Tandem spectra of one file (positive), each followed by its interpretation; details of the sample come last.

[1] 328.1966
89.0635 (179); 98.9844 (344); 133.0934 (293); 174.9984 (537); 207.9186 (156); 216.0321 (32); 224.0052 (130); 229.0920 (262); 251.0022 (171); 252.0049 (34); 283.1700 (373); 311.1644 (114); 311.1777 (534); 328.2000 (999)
Best ion formula, uncertain: C13H30NO8+. The call may need more than this one scan. Some main peaks are unassigned, so the spectrum may be mixed. Eluted at 5.0 min.

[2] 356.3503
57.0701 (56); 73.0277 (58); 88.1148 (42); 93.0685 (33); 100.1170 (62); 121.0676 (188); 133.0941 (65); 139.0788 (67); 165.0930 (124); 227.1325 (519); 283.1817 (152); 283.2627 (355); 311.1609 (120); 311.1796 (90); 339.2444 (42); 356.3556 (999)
Fragments with one fitting formula: 73.0277 C3H5O2+, 57.0701 C4H9+. No confident formula. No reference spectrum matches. Eluted at 5.1 min.

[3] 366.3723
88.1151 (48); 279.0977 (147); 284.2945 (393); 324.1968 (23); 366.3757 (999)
Tentatively N-cyclohexyloctadecanamide, CCCCCCCCCCCCCCCCCC(=O)NC1CCCCC1 or a related isomer (C24H47NO, [M+H]+). Confidence 0.51. Eluted at 5.1 min.
Assigned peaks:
  284.2945 = C18H38NO+ loss of C6H10
  366.3757 = C24H48NO+ precursor
Ranked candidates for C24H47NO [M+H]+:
  N-cyclohexyloctadecanamide, CCCCCCCCCCCCCCCCCC(=O)NC1CCCCC1 0.51
  amylamine-C19:1, CCCCCCCCC=CCCCCCCCCC(=O)NCCCCC 0.05
  other 0.44

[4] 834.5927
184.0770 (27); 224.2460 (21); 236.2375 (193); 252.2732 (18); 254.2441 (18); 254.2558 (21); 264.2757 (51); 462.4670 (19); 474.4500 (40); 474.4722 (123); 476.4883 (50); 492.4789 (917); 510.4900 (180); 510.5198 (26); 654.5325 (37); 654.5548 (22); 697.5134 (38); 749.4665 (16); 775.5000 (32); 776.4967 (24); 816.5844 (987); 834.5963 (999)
A weak lead: Hex2Cer 32:1;O2, C44H83NO13, [M+H]+. Confidence 0.57. Eluted at 5.1 min.
Assigned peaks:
  236.2375 = C16H30N+
  474.4722 = C32H60NO+
  492.4789 = C32H62NO2+
  510.4900 = C32H64NO3+
  816.5844 = C44H82NO12+ loss of H2O
  834.5963 = C44H84NO13+ precursor

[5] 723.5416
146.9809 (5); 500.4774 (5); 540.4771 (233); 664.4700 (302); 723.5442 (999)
A weak lead: SM 34:2;O2, C39H77N2O6P, [M+Na]+. Confidence 0.55. Eluted at 5.3 min.
Assigned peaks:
  664.4700 = C36H68NNaO6P+ loss of C3H9N
  723.5442 = C39H77N2NaO6P+ precursor

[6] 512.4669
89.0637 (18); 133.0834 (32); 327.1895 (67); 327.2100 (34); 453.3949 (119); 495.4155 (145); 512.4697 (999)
Best ion formula, uncertain: C31H62NO4+. Eluted at 5.3 min.

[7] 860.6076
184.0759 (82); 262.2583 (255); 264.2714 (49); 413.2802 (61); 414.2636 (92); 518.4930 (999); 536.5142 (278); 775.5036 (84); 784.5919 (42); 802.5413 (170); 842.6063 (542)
A weak lead: Hex2Cer 34:2;O2, C46H85NO13, [M+H]+. Confidence 0.80. Eluted at 5.3 min.
Assigned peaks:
  184.0759 = C12H10NO+
  264.2714 = C18H34N+
  518.4930 = C34H64NO2+
  784.5919 = C44H82NO10+ loss of C2H4O3
  842.6063 = C46H84NO12+ loss of H2O

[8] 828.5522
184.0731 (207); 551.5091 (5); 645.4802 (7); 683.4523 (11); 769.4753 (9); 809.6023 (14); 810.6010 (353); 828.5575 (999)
Best ion formula, uncertain: C46H80NNaO8P+. The call may need more than this one scan. Eluted at 5.4 min.

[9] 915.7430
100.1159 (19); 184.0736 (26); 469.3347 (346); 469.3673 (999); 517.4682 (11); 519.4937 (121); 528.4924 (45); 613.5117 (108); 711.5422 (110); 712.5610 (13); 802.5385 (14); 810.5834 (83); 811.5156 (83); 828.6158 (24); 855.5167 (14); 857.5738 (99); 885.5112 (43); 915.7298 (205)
Ion C58H100NaO6+, likely [2M+Na]+ of C29H50O3; structure open. This ion alone may not settle the call. Confidence 0.72. Eluted at 5.5 min.
Assigned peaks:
  469.3347 = C30H45O4+

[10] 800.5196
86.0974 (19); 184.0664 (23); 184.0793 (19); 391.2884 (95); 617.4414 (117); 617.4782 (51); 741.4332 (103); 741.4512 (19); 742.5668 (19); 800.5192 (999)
Best ion formula, uncertain: C44H76NNaO8P+. Eluted at 5.5 min.

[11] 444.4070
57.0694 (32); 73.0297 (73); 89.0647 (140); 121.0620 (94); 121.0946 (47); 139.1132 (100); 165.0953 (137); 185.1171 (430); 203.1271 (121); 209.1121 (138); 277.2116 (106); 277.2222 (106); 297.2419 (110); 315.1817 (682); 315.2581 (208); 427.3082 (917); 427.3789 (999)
Fragments with one fitting formula: 139.1132 C9H15O+, 73.0297 C3H5O2+. No confident formula. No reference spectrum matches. Eluted at 5.6 min.

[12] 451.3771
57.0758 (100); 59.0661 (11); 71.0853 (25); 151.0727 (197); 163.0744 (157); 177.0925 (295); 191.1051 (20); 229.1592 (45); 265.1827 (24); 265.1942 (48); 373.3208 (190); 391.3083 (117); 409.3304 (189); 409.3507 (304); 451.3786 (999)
Best ion formula, uncertain: C28H51O4+. This scan alone may not settle the call. Eluted at 5.6 min.

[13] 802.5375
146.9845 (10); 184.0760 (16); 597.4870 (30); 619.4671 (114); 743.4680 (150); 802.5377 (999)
Likely the lipid PC 36:5 (C44H78NO8P, [M+Na]+). Confidence 0.86. Eluted at 5.6 min.
Assigned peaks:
  146.9845 = C4H4O4P+
  184.0760 = C12H10NO+
  743.4680 = C41H69NaO8P+ loss of C3H9N
  802.5377 = C44H78NNaO8P+ precursor

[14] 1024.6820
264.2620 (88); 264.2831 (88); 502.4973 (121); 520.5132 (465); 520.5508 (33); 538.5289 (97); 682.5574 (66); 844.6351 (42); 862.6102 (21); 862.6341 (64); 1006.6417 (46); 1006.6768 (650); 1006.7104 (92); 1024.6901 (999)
Tentatively iGb3Cer d18:1/16:0, CCCCCCCCCCCCCC=CC(O)C(COC1OC(CO)C(OC2OC(CO)C(O)C(OC3OC(CO)C(O)C(O)C3O)C2O)C(O)C1O)NC(=O)CCCCCCCCCCCCCCC or a related isomer (C52H97NO18, [M+H]+). Confidence 0.53. Eluted at 5.6 min.
Assigned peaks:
  502.4973 = C34H64NO+
  862.6341 = C46H88NO13+ loss of C6H10O5
  1006.6768 = C52H96NO17+ loss of H2O
  1024.6901 = C52H98NO18+ precursor
Ranked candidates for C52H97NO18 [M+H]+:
  CCCCCCCCCCCCCC=CC(O)C(COC1OC(CO)C(OC2OC(CO)C(OC3OC(CO)C(O)C(O)C3O)C(O)C2O)C(O)C1O)NC(=O)CCCCCCCCCCCCCCC 0.27
  iGb3Cer d18:1/16:0, CCCCCCCCCCCCCC=CC(O)C(COC1OC(CO)C(OC2OC(CO)C(O)C(OC3OC(CO)C(O)C(O)C3O)C2O)C(O)C1O)NC(=O)CCCCCCCCCCCCCCC 0.07
  CCCCCCCCCCCCCC=CC(O)C(COC1OC(COC2OC(COC3OC(CO)C(O)C(O)C3O)C(O)C(O)C2O)C(O)C(O)C1O)NC(=O)CCCCCCCCCCCCCCC 0.04
  other 0.62

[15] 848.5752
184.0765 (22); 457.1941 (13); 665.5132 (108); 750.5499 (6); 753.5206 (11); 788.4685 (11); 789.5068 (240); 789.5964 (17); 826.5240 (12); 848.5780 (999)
Likely the lipid PC 38:4;O (C46H84NO9P, [M+Na]+). Confidence 0.87. Eluted at 5.7 min.
Assigned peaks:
  184.0765 = C12H10NO+
  789.5068 = C43H75NaO9P+ loss of C3H9N
  848.5780 = C46H84NNaO9P+ precursor

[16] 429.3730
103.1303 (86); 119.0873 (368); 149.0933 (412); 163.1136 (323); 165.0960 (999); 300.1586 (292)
Best ion formula, uncertain: C29H49O2+. Eluted at 5.7 min.

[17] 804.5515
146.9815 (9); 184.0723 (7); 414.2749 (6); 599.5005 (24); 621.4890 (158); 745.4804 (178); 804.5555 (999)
Ion C44H80NNaO8P+, likely [M+Na]+ of C44H80NO8P; structure open. Likely class: Glycerophospholipids. Confidence 0.74. Eluted at 6.0 min.
Assigned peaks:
  146.9815 = C2H5NaO4P+
  745.4804 = C41H71NaO8P+ loss of C3H9N
  804.5555 = C44H80NNaO8P+ precursor

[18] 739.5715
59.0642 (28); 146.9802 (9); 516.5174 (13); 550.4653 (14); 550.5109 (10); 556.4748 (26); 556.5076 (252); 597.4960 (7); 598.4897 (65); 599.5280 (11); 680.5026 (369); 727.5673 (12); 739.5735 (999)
Ion C40H81N2NaO6P+, likely [M+Na]+ of C40H81N2O6P; structure open. Confidence 0.87. Eluted at 6.1 min.
Assigned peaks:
  680.5026 = C37H72NNaO6P+ loss of C3H9N
  739.5735 = C40H81N2NaO6P+ precursor

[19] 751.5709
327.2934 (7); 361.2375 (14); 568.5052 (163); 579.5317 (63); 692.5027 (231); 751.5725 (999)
Likely the lipid SM 36:2;O2 (C41H81N2O6P, [M+Na]+). Confidence 0.80. Eluted at 6.1 min.
Assigned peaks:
  692.5027 = C38H72NNaO6P+ loss of C3H9N
  751.5725 = C41H81N2NaO6P+ precursor

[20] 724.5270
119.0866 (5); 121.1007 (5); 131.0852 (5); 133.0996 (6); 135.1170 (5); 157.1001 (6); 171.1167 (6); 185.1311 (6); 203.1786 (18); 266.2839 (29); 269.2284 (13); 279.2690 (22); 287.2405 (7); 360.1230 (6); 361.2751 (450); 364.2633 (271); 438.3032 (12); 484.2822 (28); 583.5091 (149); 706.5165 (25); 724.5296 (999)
A weak lead: PE O-36:5, C41H74NO7P, [M+H]+. Confidence 0.59. Eluted at 6.6 min.
Assigned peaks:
  266.2839 = C18H36N+
  279.2690 = C19H35O+
  361.2751 = C23H37O3+
  484.2822 = C25H43NO6P+
  583.5091 = C39H67O3+ loss of C2H8NO4P
  706.5165 = C41H73NO6P+ loss of H2O
  724.5296 = C41H75NO7P+ precursor

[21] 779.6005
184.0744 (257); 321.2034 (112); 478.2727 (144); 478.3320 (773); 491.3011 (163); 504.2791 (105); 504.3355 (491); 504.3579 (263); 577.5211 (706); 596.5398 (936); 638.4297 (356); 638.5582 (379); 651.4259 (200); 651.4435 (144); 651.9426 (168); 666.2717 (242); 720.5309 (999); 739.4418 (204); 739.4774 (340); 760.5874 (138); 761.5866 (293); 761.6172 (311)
Best ion formula, uncertain: C43H85N2NaO6P+. Eluted at 6.7 min.

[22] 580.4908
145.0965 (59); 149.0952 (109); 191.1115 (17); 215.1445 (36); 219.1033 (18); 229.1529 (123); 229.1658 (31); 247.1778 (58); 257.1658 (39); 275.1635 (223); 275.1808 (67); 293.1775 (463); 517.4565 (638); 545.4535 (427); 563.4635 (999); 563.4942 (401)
Ion formula C35H66NO5+; adduct and structure open. This scan alone may not settle the call. Eluted at 6.8 min.

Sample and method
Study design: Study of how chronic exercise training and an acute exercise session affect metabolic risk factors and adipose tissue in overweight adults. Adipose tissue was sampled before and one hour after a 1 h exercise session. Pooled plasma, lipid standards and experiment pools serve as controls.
Run type: pooled QC
Method: QTOF positive mode
Dataset: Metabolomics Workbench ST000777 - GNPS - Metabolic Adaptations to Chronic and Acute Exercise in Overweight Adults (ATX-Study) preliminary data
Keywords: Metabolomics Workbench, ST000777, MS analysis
